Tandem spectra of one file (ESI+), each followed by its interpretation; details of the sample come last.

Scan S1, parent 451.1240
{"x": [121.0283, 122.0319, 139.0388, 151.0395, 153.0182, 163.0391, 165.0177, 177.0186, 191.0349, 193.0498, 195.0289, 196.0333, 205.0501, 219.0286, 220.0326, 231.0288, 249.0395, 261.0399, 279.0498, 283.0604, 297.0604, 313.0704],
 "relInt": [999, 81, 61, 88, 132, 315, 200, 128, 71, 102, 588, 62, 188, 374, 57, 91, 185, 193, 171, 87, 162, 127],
 "annotation": ["C7H5O2+", "", "C7H7O3+", "C8H7O3+", "C7H5O4+", "C9H7O3+", "C8H5O4+", "C9H5O4+", "C10H7O4+", "C10H9O4+", "C9H7O5+", "", "C11H9O4+", "C11H7O5+", "", "C12H7O5+", "C12H9O6+", "C13H9O6+ (C8H14O5 lost)", "C13H11O7+ (C8H12O4 lost)", "C16H11O5+ (C5H12O6 lost)", "C13H13O8+ (C8H10O3 lost)", "C17H13O6+ (C4H10O5 lost)"]}
Identity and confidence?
Tentatively 6C-glucosyl-2-hydroxynaringenin, O=C(CC(=O)c1c(O)cc(O)c(C2OC(CO)C(O)C(O)C2O)c1O)c1ccc(O)cc1 (C21H22O11, [M+H]+). Confidence 0.56. Eluted at 199 s.
Candidates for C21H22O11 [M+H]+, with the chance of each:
6C-glucosyl-2-hydroxynaringenin, O=C(CC(=O)c1c(O)cc(O)c(C2OC(CO)C(O)C(O)C2O)c1O)c1ccc(O)cc1 (0.56)
O=C1CC(O)(c2ccc(O)cc2)Oc2c1c(O)cc(O)c2C1OC(CO)C(O)C(O)C1O (0.05)
something else (0.39)

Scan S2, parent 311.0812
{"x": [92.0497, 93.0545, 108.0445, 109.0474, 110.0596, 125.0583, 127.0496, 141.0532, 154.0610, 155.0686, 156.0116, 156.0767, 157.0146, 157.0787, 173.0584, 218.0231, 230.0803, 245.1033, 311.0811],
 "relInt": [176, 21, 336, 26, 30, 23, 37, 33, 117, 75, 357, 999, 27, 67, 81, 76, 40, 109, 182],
 "annotation": ["C6H6N+ (*c1ccc(N)cc1)", "", "C6H6NO+", "", "", "", "", "", "C6H8N3O2+ (*Nc1cc(OC)nc(OC)n1)", "", "C6H6NO2S+ (*S(=O)(=O)c1ccc(N)cc1)", "C6H10N3O2+ (*Nc1cc(OC)nc(OC)n1)", "", "", "", "C6H8N3O4S+ (*S(=O)(=O)Nc1cc(OC)nc(OC)n1)", "", "C12H13N4O2+ (H2O2S lost)", "C12H15N4O4S+ precursor"]}
Which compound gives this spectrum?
Likely Sulfadimethoxine, COc1cc(NS(=O)(=O)c2ccc(N)cc2)nc(OC)n1 (C12H14N4O4S, [M+H]+). Likely class: Benzene and substituted derivatives. Confidence 0.79. Eluted at 263 s.
Candidates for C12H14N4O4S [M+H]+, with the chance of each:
Sulfadimethoxine, COc1cc(NS(=O)(=O)c2ccc(N)cc2)nc(OC)n1 (0.79)
sulphamoprine, COc1cc(OC)nc(NS(=O)(=O)c2ccc(N)cc2)n1 (0.09)
Sulfadoxine, COc1ncnc(NS(=O)(=O)c2ccc(N)cc2)c1OC (0.05)
something else (0.07)

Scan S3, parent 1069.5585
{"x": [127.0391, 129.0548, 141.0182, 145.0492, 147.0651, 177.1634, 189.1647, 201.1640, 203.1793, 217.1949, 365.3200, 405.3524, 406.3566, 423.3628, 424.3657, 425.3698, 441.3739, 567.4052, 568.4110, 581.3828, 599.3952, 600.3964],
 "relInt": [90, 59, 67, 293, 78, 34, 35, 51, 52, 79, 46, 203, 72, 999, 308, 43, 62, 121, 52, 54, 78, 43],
 "annotation": ["C6H7O3+", "C6H9O3+", "C6H5O4+", "C6H9O4+", "C6H11O4+", "", "", "C15H21+", "C15H23+", "C16H25+", "C27H41+", "C30H45+", "", "C30H47O+", "", "", "C30H49O2+", "", "", "", "C36H55O7+", ""]}
What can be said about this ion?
Likely Soyasaponin bg, CC1=C(O)C(=O)CC(OC2CC(C)(C)CC3C4=CCC5C6(C)CCC(OC7OC(C(=O)O)C(O)C(O)C7OC7OC(CO)C(O)C(O)C7OC7OC(C)C(O)C(O)C7O)C(C)(CO)C6CCC5(C)C4(C)CCC23C)O1 or a close isomer (C54H84O21, [M+H]+). Confidence 0.72. Eluted at 365 s.
Candidates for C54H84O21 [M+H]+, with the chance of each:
Soyasaponin bg, CC1=C(O)C(=O)CC(OC2CC(C)(C)CC3C4=CCC5C6(C)CCC(OC7OC(C(=O)O)C(O)C(O)C7OC7OC(CO)C(O)C(O)C7OC7OC(C)C(O)C(O)C7O)C(C)(CO)C6CCC5(C)C4(C)CCC23C)O1 (0.72)
something else (0.28)

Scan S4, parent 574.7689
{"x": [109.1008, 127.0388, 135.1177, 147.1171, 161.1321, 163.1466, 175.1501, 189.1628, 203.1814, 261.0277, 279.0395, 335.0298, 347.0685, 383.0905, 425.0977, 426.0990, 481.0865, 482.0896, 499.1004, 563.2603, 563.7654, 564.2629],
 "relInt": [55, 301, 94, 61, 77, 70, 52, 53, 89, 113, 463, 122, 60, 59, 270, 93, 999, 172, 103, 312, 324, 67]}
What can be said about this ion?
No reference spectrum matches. Formula: undetermined. Low-mass fragments fit 161.1321 C12H17+, 147.1171 C11H15+, 127.0388 C6H7O3+, 109.1008 C8H13+. Eluted at 366 s.

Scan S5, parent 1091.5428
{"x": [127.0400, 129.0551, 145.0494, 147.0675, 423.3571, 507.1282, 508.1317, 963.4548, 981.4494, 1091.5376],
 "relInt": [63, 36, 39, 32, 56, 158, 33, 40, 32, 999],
 "annotation": ["", "C6H9O3+", "C6H9O4+", "", "", "", "", "", "", "C54H84NaO21+ precursor"]}
Annotation?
Likely Soyasaponin bg, CC1=C(O)C(=O)CC(OC2CC(C)(C)CC3C4=CCC5C6(C)CCC(OC7OC(C(=O)O)C(O)C(O)C7OC7OC(CO)C(O)C(O)C7OC7OC(C)C(O)C(O)C7O)C(C)(CO)C6CCC5(C)C4(C)CCC23C)O1 or a close isomer (C54H84O21, [M+Na]+). Likely class: Prenol lipids. Confidence 0.77. Eluted at 366 s.
Candidates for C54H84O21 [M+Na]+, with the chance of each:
Soyasaponin bg, CC1=C(O)C(=O)CC(OC2CC(C)(C)CC3C4=CCC5C6(C)CCC(OC7OC(C(=O)O)C(O)C(O)C7OC7OC(CO)C(O)C(O)C7OC7OC(C)C(O)C(O)C7O)C(C)(CO)C6CCC5(C)C4(C)CCC23C)O1 (0.77)
something else (0.23)

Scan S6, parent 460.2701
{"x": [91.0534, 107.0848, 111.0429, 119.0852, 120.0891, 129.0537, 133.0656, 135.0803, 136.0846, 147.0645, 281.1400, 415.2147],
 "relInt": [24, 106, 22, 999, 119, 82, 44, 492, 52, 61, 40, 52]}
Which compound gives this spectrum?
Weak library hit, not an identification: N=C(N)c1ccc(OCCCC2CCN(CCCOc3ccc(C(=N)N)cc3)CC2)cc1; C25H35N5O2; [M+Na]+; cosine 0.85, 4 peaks. Formula: undetermined. Low-mass fragments fit 135.0803 C9H11O+, 119.0852 C9H11+. Eluted at 379 s.

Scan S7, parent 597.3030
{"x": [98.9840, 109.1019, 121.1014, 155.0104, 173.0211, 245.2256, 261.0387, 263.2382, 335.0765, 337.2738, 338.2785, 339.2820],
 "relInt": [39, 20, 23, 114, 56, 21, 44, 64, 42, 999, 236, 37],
 "annotation": ["", "", "", "C3H8O5P+", "C3H10O6P+", "", "C13H9O6+", "", "", "C21H37O3+", "", ""]}
Best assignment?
Tentatively the lipid LPI 18:2 (C27H49O12P, [M+H]+). Confidence 0.67. Eluted at 397 s.

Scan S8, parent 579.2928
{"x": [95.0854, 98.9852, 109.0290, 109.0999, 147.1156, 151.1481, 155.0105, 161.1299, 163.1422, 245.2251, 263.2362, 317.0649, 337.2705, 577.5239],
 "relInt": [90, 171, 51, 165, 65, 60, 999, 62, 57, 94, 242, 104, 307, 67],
 "annotation": ["C7H11+", "", "C6H5O2+", "", "", "C11H19+", "C3H8O5P+", "", "", "", "C18H31O+", "C16H13O7+", "", ""]}
Which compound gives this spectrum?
Tentative composition C27H48O11P+. A better scan would help confirm this. Confidence 0.79. Eluted at 397 s.

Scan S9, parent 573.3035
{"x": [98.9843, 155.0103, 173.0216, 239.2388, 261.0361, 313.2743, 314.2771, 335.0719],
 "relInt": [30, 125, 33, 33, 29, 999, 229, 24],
 "annotation": ["", "C3H8O5P+", "", "", "", "C19H37O3+", "", ""]}
Annotation?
Likely the lipid LPI 16:0 (C25H49O12P, [M+H]+). Confidence 0.90. Eluted at 408 s.

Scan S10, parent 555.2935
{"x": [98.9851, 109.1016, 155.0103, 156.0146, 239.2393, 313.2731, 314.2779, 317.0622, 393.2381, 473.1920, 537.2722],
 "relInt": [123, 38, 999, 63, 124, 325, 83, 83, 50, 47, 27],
 "annotation": ["H4O4P+", "", "C3H8O5P+", "", "", "C19H37O3+", "", "C9H18O10P+", "", "", ""]}
Annotation?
Likely the lipid LPI 16:0 (C25H49O12P, [M+H-H2O]+). Confidence 0.74. Eluted at 409 s.

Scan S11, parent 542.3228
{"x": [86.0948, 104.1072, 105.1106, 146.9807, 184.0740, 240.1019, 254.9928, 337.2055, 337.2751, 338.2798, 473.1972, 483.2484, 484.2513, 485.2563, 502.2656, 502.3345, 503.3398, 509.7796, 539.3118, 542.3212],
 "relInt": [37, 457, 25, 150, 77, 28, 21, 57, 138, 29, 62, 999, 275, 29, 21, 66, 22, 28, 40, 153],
 "annotation": ["", "C5H14NO+", "", "", "", "", "", "", "C21H37O3+", "", "", "C23H41NaO7P+ (C3H9N lost)", "", "", "", "", "", "", "", ""]}
What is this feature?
Likely the lipid LPC 18:2 (C26H50NO7P, [M+Na]+). A better scan would help confirm this. Confidence 0.75. Eluted at 410 s.

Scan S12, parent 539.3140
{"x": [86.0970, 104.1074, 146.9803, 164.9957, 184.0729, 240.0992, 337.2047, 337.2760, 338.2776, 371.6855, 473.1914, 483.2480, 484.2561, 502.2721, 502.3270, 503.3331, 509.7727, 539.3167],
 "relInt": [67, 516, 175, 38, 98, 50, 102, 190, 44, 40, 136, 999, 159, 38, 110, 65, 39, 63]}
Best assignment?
Tentative composition C29H48O7P+. Another ion of the same compound would help confirm this. Eluted at 411 s.

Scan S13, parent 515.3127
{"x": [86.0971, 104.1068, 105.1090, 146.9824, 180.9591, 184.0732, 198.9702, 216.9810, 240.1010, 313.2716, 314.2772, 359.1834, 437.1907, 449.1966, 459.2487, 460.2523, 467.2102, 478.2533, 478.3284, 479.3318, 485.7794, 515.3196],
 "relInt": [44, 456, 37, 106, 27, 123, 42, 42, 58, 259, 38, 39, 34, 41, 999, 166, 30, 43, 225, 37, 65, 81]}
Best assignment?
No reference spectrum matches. Formula: undetermined. Precursor loses C4H8 to 459.2487. Low-mass fragments fit 104.1068 C5H14NO+. Possible markers: 104.1068 (choline). Eluted at 422 s.

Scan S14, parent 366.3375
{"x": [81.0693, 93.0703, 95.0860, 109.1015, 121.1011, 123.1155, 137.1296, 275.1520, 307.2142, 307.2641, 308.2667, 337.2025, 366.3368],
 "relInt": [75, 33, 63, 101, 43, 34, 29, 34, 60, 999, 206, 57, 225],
 "annotation": ["C6H9+", "", "C7H11+", "C8H13+", "C9H13+", "", "", "", "", "C20H35O2+ (C3H9N lost)", "", "", "C23H44NO2+ precursor"]}
Which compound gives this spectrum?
Likely formula C23H44NO2 ([M]+, ion C23H44NO2+). Confidence 0.90. Eluted at 447 s.

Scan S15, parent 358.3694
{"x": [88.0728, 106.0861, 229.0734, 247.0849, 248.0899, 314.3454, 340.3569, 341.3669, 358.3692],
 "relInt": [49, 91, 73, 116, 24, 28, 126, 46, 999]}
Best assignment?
Composition C22H48NO2+; not identified further. Eluted at 466 s.

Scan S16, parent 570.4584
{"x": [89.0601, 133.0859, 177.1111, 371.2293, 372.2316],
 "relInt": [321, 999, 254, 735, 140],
 "annotation": ["C4H9O2+", "C6H13O3+", "", "", ""]}
Annotation?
Tentative composition C29H64NO9+. Confidence 0.87. Eluted at 489 s.
Candidates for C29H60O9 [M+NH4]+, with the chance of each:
CCCCCCCCCCCCCOCCOCCOCCOCCOCCOCCOCCOCCO (0.07)
CC(C)CCCCCCCCCCOCCOCCOCCOCCOCCOCCOCCOCCO (0.04)
something else (0.89)

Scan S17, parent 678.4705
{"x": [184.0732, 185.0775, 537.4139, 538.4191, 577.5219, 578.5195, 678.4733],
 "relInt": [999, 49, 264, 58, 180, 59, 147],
 "annotation": ["C5H15NO4P+", "", "C32H57O6+ (C3H12NO3P lost)", "", "", "", "C35H69NO9P+ precursor"]}
What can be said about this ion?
Tentative composition C35H69NO9P+. Likely class: Glycerophospholipids. Confidence 0.72. Eluted at 521 s.

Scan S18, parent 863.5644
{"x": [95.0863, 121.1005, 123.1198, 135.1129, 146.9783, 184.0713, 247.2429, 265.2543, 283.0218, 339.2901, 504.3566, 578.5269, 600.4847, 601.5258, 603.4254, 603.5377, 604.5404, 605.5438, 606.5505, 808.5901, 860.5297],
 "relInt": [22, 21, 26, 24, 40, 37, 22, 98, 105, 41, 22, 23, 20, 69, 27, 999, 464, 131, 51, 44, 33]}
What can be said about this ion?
Tentative composition C45H84O13P+. Eluted at 529 s.

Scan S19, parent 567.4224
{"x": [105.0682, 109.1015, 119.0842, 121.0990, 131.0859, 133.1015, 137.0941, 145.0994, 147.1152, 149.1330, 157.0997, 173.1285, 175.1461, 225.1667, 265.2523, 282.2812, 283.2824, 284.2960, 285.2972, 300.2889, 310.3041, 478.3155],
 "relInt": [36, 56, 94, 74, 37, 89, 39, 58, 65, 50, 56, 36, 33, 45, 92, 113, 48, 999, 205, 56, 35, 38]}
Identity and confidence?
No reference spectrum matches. Formula: undetermined. Low-mass fragments fit 133.1015 C10H13+, 109.1015 C8H13+. Eluted at 543 s.

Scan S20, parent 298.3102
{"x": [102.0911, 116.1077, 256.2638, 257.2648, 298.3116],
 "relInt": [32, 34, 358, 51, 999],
 "annotation": ["C5H12NO+ (C14H28 lost)", "C6H14NO+ (C13H26 lost)", "C16H34NO+ (C3H6 lost)", "", "C19H40NO+ precursor"]}
What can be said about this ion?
Likely formula C19H39NO ([M+H]+, ion C19H40NO+). Likely class: Fatty Acyls. Confidence 0.99. Eluted at 557 s.
Candidates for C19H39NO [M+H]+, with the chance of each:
Hexadecanoic acid propylamide, CCCCCCCCCCCCCCCC(=O)NCCC (0.15)
Palmitoylisopropylamide, CCCCCCCCCCCCCCCC(=O)NC(C)C (0.09)
something else (0.76)

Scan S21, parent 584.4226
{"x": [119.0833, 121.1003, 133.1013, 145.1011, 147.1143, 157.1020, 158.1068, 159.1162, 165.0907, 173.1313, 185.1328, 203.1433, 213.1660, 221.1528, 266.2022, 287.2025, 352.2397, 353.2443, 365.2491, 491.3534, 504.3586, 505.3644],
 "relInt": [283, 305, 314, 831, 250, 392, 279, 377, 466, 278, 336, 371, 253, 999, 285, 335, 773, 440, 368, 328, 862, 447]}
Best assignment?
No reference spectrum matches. Formula: undetermined. Low-mass fragments fit 159.1162 C12H15+, 145.1011 C11H13+, 133.1013 C10H13+. Eluted at 566 s.

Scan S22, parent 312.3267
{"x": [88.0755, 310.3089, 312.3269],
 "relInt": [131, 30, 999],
 "annotation": ["C4H10NO+", "", "C20H42NO+ precursor"]}
What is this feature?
Likely formula C20H41NO ([M+H]+, ion C20H42NO+). Confidence 0.82. Eluted at 567 s.
Candidates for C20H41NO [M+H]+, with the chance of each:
4-hexadecylmorpholine, CCCCCCCCCCCCCCCCN1CCOCC1 (0.34)
something else (0.66)

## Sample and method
Source given for the study: food metagenome
Acquired on: maXis
Sample metadata: extract: ethanol; setting: food; method: C18 RP-UHPLC, positive mode, Bruker maXis Impact; material: mung bean; food type: Mung_beans_fat_not_added_in_cooking
Study: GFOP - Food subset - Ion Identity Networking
